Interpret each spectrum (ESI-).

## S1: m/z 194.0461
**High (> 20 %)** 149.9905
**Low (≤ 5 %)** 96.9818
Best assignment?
Tentative composition C9H8NO4-. This scan alone may not settle the call. Some main peaks are unassigned, so the spectrum may be mixed. CE 35.

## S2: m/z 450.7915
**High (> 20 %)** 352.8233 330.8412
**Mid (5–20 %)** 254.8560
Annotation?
Likely inorganic or metal-containing ion. Confidence 0.80. CE 35.

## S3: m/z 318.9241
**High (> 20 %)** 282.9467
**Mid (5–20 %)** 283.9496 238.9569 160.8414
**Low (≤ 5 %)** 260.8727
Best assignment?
Likely inorganic or metal-containing ion. Confidence 0.80. CE 35.

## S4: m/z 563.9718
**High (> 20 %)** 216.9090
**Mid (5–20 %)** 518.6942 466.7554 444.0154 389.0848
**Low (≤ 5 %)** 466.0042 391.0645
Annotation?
Likely inorganic or metal-containing ion. Confidence 0.80. CE 35.

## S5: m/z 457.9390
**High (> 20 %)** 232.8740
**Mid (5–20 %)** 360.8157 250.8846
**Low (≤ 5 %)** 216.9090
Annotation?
Likely inorganic or metal-containing ion. Confidence 0.65. CE 35.

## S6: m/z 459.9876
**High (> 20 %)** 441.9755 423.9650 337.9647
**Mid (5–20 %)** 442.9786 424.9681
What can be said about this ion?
Likely inorganic or metal-containing ion. Confidence 0.65. CE 35.

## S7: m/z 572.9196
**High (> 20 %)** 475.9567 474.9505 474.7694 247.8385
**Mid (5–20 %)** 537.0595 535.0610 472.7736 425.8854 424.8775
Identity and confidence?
Likely inorganic or metal-containing ion. Confidence 0.65. CE 35.

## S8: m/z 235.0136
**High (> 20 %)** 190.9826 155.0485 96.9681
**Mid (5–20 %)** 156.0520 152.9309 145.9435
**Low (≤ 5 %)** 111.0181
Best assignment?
Likely inorganic or metal-containing ion. Confidence 0.65. CE 35.

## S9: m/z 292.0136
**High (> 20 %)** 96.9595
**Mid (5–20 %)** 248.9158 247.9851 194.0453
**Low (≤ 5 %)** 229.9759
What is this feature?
Tentative composition C9H10NO8S-. Confidence 0.82. CE 35.
Assigned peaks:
m/z 96.9595 HO4S-
m/z 194.0453 C9H8NO4- (loss of H2O4S)
m/z 229.9759 C7H4NO6S- (loss of C2H6O2)

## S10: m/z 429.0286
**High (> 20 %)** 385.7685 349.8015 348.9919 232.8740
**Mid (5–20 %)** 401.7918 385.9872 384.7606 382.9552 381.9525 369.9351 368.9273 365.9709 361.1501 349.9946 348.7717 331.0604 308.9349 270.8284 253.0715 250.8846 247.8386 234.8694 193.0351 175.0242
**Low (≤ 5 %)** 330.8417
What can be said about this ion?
Likely inorganic or metal-containing ion. Confidence 0.65. CE 35.

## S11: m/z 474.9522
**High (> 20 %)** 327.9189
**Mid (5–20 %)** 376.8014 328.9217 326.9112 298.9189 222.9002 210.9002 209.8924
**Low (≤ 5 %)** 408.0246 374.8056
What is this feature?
Likely inorganic or metal-containing ion. Confidence 0.65. CE 35.

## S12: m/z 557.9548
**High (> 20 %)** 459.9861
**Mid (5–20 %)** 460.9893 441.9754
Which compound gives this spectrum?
Likely inorganic or metal-containing ion. Confidence 0.65. CE 35.

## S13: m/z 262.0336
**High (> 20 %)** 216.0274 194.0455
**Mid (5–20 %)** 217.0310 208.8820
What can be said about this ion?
Tentative composition C10H9NNaO6-. Another ion of the same compound would help confirm this. Confidence 0.63. CE 35.
Assigned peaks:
m/z 194.0455 C9H8NO4- (loss of CHNaO2)
m/z 216.0274 C9H7NNaO4- (loss of CH2O2)

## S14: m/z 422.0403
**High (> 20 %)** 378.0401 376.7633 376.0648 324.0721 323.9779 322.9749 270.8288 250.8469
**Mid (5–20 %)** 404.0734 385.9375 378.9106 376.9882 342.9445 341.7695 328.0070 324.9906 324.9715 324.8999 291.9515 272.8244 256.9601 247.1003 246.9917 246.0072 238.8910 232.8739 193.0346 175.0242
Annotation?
Likely inorganic or metal-containing ion. Confidence 0.65. CE 35.

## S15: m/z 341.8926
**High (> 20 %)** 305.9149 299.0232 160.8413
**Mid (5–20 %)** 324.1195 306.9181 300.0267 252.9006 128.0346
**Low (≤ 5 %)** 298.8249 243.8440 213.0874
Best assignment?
Likely inorganic or metal-containing ion. Confidence 0.80. CE 35.

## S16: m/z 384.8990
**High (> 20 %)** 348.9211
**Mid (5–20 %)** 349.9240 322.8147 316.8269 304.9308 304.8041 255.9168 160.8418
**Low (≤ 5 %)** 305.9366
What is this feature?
Likely inorganic or metal-containing ion. Confidence 0.80. CE 35.

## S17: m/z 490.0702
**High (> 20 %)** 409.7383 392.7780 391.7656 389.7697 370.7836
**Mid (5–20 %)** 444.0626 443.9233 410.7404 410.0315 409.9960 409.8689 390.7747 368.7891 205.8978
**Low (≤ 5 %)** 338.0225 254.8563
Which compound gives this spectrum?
Likely inorganic or metal-containing ion. Confidence 0.65. CE 35.

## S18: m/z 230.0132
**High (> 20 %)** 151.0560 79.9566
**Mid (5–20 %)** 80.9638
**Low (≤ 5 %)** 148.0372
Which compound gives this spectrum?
The ion is C8H8NO5S-. Some main peaks are unassigned, so the spectrum may be mixed. CE 35.

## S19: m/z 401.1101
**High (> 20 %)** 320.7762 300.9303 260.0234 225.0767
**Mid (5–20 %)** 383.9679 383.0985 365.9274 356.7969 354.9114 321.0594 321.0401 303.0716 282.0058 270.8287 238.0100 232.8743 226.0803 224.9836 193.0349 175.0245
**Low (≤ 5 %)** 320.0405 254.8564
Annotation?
Tentative composition C17H21O11-. Some main peaks are unassigned, so the spectrum may be mixed. CE 35.
